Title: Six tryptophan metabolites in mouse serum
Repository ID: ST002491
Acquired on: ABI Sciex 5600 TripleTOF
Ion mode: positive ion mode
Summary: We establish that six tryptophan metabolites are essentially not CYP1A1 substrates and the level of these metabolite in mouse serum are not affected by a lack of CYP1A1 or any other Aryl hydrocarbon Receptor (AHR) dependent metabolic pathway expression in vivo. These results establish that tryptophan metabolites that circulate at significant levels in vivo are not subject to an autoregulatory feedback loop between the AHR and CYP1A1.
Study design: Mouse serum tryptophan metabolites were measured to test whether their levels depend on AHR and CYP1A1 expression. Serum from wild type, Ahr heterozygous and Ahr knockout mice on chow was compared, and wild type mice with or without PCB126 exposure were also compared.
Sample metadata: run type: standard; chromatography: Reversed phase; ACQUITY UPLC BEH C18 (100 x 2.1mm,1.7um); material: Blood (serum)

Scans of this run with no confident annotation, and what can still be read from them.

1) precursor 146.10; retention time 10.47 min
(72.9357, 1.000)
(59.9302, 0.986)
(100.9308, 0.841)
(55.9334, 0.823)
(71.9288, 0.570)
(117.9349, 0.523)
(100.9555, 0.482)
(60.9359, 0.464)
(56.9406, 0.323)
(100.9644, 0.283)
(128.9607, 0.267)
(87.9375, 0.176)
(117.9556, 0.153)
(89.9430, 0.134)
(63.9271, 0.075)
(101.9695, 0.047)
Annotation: Likely inorganic or metal-containing ion.

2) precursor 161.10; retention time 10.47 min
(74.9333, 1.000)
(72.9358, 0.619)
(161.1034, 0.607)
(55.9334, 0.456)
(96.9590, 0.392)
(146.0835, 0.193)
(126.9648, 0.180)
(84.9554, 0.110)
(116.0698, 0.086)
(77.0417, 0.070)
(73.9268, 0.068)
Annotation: Likely inorganic or metal-containing ion. This scan alone may not settle the call.

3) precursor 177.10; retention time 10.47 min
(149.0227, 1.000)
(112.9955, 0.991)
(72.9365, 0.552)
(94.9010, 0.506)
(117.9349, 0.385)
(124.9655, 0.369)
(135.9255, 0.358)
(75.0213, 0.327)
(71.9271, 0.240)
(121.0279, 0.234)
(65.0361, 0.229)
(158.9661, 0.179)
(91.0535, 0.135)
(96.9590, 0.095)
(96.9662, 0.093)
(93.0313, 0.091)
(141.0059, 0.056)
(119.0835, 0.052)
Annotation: Likely inorganic or metal-containing ion. This scan alone may not settle the call.
